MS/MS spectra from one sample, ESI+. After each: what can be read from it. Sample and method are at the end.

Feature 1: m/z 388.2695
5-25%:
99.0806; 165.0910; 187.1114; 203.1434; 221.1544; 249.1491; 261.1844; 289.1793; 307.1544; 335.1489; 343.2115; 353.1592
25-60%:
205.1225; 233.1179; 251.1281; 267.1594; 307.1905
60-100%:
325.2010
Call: Best ion formula, uncertain: C20H38NO6+. (p = 0.52). Eluted at 5.8 min.
Peaks: 99.0806 C6H11O+ | 165.0910 C10H13O2+ | 187.1114 C13H15O+ | 203.1434 C14H19O+ | 205.1225 C13H17O2+ | 261.1844 C17H25O2+ | 289.1793 C18H25O3+ (C2H13NO3 lost) | 307.1905 C18H27O4+ (C2H11NO2 lost) | 325.2010 C18H29O5+ (C2H9NO lost) | 343.2115 C18H31O6+ (C2H7N lost)

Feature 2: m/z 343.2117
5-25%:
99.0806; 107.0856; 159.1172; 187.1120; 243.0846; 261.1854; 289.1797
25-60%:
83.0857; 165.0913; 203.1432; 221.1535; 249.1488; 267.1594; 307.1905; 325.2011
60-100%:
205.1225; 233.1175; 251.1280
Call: Best ion formula, uncertain: C18H31O6+. (p = 0.81). Eluted at 5.8 min.
Peaks: 83.0857 C6H11+ | 99.0806 C6H11O+ | 107.0856 C8H11+ | 159.1172 C12H15+ | 165.0913 C10H13O2+ | 187.1120 C13H15O+ | 221.1535 C14H21O2+ | 249.1488 C15H21O3+ (C3H10O3 lost) | 261.1854 C17H25O2+ (CH6O4 lost) | 267.1594 C15H23O4+ (C3H8O2 lost) | 289.1797 C18H25O3+ (3 H2O lost) | 307.1905 C18H27O4+ (2 H2O lost) | 325.2011 C18H29O5+ (H2O lost)

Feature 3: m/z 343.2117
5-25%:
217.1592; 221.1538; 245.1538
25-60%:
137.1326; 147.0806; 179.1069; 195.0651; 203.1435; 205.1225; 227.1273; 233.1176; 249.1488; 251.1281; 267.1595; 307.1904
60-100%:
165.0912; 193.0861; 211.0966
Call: Likely formula C18H30O6 ([M+H]+, ion C18H31O6+). (p = 0.80). Eluted at 5.9 min.
Peaks: 137.1326 C10H17+ | 147.0806 C10H11O+ | 165.0912 C10H13O2+ | 179.1069 C11H15O2+ | 211.0966 C11H15O4+ | 217.1592 C15H21O+ | 221.1538 C14H21O2+ | 227.1273 C12H19O4+ | 245.1538 C16H21O2+ (C2H10O4 lost) | 249.1488 C15H21O3+ (C3H10O3 lost) | 267.1595 C15H23O4+ (C3H8O2 lost) | 307.1904 C18H27O4+ (2 H2O lost)

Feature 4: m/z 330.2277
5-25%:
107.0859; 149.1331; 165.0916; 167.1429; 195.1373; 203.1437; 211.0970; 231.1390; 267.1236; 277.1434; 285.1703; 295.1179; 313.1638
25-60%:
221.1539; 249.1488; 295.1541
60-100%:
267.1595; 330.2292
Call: Likely formula C17H28O5 ([M+NH4]+, ion C17H32NO5+). (p = 0.74). Eluted at 5.9 min.
Peaks: 107.0859 C8H11+ | 149.1331 C11H17+ | 165.0916 C10H13O2+ | 167.1429 C11H19O+ | 195.1373 C12H19O2+ | 203.1437 C14H19O+ | 221.1539 C14H21O2+ | 231.1390 C15H19O2+ (C2H13NO3 lost) | 249.1488 C15H21O3+ (C2H11NO2 lost) | 267.1595 C15H23O4+ (C2H9NO lost) | 285.1703 C15H25O5+ (C2H7N lost) | 330.2292 C17H32NO5+ (precursor)

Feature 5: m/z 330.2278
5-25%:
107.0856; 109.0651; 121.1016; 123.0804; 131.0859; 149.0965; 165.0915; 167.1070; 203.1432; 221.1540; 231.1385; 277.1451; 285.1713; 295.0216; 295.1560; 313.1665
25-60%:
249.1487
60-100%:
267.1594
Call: Likely formula C17H28O5 ([M+NH4]+, ion C17H32NO5+). (p = 0.78). Eluted at 6.1 min.
Peaks: 107.0856 C8H11+ | 109.0651 C7H9O+ | 121.1016 C9H13+ | 123.0804 C8H11O+ | 131.0859 C10H11+ | 149.0965 C10H13O+ | 165.0915 C10H13O2+ | 167.1070 C10H15O2+ | 203.1432 C14H19O+ | 221.1540 C14H21O2+ | 231.1385 C15H19O2+ (C2H13NO3 lost) | 249.1487 C15H21O3+ (C2H11NO2 lost) | 267.1594 C15H23O4+ (C2H9NO lost)

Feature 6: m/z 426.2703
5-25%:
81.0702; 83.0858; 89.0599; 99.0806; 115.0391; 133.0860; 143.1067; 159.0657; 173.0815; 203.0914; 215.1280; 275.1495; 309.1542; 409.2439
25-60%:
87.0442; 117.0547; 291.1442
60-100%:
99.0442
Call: Likely formula C19H36O9 ([M+NH4]+, ion C19H40NO9+). A better scan would help confirm this. (p = 0.80). Eluted at 6.3 min.
Peaks: 81.0702 C6H9+ | 83.0858 C6H11+ | 87.0442 C4H7O2+ | 89.0599 C4H9O2+ | 99.0442 C5H7O2+ | 99.0806 C6H11O+ | 115.0391 C5H7O3+ | 117.0547 C5H9O3+ | 133.0860 C6H13O3+ | 143.1067 C8H15O2+ | 159.0657 C7H11O4+ | 173.0815 C8H13O4+ | 203.0914 C9H15O5+ | 215.1280 C11H19O4+ | 309.1542 C13H25O8+ | 409.2439 C19H37O9+ (NH3 lost)

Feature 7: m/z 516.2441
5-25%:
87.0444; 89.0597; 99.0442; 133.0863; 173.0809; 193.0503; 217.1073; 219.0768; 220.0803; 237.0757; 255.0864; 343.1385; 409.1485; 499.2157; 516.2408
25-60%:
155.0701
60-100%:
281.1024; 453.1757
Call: Likely formula C24H34O11 ([M+NH4]+, ion C24H38NO11+). (p = 0.77). Eluted at 6.9 min.
Peaks: 87.0444 C4H7O2+ | 89.0597 C4H9O2+ | 99.0442 C5H7O2+ | 133.0863 C6H13O3+ | 155.0701 C8H11O3+ | 173.0809 C8H13O4+ | 193.0503 C10H9O4+ | 217.1073 C10H17O5+ | 237.0757 C12H13O5+ | 255.0864 C12H15O6+ | 281.1024 C14H17O6+ | 343.1385 C16H23O8+ | 453.1757 C22H29O10+ (C2H9NO lost) | 516.2408 C24H38NO11+ (precursor)

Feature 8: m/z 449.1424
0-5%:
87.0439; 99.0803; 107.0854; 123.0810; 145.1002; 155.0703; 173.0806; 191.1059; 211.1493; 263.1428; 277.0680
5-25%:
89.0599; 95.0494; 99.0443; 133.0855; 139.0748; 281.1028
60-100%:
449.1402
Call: Likely formula C20H26O10 ([M+Na]+, ion C20H26NaO10+). A better scan would help confirm this. (p = 0.88). Eluted at 7.0 min.
Peaks: 87.0439 C4H7O2+ | 89.0599 C4H9O2+ | 95.0494 C6H7O+ | 99.0443 C5H7O2+ | 99.0803 C6H11O+ | 107.0854 C8H11+ | 123.0810 C8H11O+ | 133.0855 C6H13O3+ | 139.0748 C8H11O2+ | 155.0703 C8H11O3+ | 173.0806 C8H13O4+ | 191.1059 C12H15O2+ | 211.1493 C16H19+ | 263.1428 C19H19O+ | 277.0680 C12H14NaO6+ | 281.1028 C14H17O6+ | 449.1402 C20H26NaO10+ (precursor)

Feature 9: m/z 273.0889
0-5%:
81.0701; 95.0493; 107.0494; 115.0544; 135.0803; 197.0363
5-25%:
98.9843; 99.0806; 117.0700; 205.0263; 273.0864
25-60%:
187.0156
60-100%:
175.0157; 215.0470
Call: Best ion formula, uncertain: C12H18O5P+. (p = 0.78). Eluted at 7.0 min.
Peaks: 98.9843 H4O4P+ | 99.0806 C6H11O+ | 117.0700 C9H9+ | 175.0157 C6H8O4P+ (C6H10O lost) | 187.0156 C7H8O4P+ (C5H10O lost) | 205.0263 C7H10O5P+ (C5H8 lost) | 215.0470 C9H12O4P+ (C3H6O lost) | 273.0864 C12H18O5P+ (precursor)

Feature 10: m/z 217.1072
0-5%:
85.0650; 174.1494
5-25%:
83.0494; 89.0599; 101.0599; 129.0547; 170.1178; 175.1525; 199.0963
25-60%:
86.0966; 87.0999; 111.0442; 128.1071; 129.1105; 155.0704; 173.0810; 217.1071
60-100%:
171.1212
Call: By mass alone: 173.0810 C8H13O4+, 155.0704 C8H11O3+, 129.0547 C6H9O3+, 111.0442 C6H7O2+, 101.0599 C5H9O2+, 89.0599 C4H9O2+, 86.0966 C5H12N+, 83.0494 C5H7O+. Possible markers: 86.0966 (leucine or isoleucine immonium). No confident formula. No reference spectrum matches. Eluted at 7.1 min.

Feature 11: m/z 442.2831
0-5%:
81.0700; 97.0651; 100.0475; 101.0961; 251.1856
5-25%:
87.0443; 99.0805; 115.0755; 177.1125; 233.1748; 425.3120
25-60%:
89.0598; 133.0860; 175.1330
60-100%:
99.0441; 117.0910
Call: By mass alone: 133.0860 C6H13O3+, 117.0910 C6H13O2+, 115.0755 C6H11O2+, 99.0805 C6H11O+, 99.0441 C5H7O2+, 89.0598 C4H9O2+, 87.0443 C4H7O2+. Possible markers: 133.0860 (polyethylene glycol unit), 89.0598 (polyethylene glycol unit). No confident formula. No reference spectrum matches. Eluted at 7.2 min.

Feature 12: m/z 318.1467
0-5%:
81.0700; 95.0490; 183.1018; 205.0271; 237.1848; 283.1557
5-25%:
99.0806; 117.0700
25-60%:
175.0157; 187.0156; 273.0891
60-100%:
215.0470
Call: Mass differences fit C2H7N to 273.0891. By mass alone: 117.0700 C9H9+, 99.0806 C6H11O+. Candidate ion formulas, none certain: C14H25NO5P+ (87% of fragment height). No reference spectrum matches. Eluted at 7.2 min.

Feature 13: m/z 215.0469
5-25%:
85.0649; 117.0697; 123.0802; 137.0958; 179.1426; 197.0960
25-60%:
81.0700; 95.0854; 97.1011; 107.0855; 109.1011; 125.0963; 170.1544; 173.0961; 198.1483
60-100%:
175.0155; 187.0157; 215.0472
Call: Likely formula C9H11O4P ([M+H]+, ion C9H12O4P+). (p = 0.86). Eluted at 7.2 min.
Peaks: 81.0700 C6H9+ | 85.0649 C5H9O+ | 95.0854 C7H11+ | 107.0855 C8H11+ | 117.0697 C9H9+ (H3PO4 lost) | 123.0802 C8H11O+ (CHO3P lost) | 175.0155 C6H8O4P+ (C3H4 lost) | 187.0157 C7H8O4P+ (C2H4 lost) | 215.0472 C9H12O4P+ (precursor)

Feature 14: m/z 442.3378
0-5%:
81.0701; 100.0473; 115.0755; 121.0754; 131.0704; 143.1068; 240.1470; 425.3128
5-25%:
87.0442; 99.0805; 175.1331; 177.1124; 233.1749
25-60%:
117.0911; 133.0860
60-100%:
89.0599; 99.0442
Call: Tentatively PPG (7), CC(O)COC(C)COC(C)COC(C)COC(C)COC(C)COC(C)CO or a related isomer (C21H44O8, [M+NH4]+). (p = 0.55). Eluted at 7.2 min.
Peaks: 81.0701 C6H9+ | 87.0442 C4H7O2+ | 89.0599 C4H9O2+ | 99.0442 C5H7O2+ | 99.0805 C6H11O+ | 115.0755 C6H11O2+ | 117.0911 C6H13O2+ | 133.0860 C6H13O3+ | 175.1331 C9H19O3+ | 177.1124 C8H17O4+ | 233.1749 C12H25O4+ | 425.3128 C21H45O8+ (NH3 lost)

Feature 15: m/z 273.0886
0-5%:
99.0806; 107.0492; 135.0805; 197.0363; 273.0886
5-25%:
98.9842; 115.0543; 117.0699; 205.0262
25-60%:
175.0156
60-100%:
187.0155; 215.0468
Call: Best ion formula, uncertain: C12H18O5P+. (p = 0.78). Eluted at 7.3 min.
Peaks: 98.9842 H4O4P+ | 115.0543 C9H7+ | 117.0699 C9H9+ | 175.0156 C6H8O4P+ (C6H10O lost) | 187.0155 C7H8O4P+ (C5H10O lost) | 205.0262 C7H10O5P+ (C5H8 lost) | 215.0468 C9H12O4P+ (C3H6O lost) | 273.0886 C12H18O5P+ (precursor)

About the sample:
Source given for the study: environmental samples
Acquired on: Q Exactive
Run details: material: reef water dissolved organic matter; setting: coral reef
Study: Moorea2021 Diel PearlJam Recharge
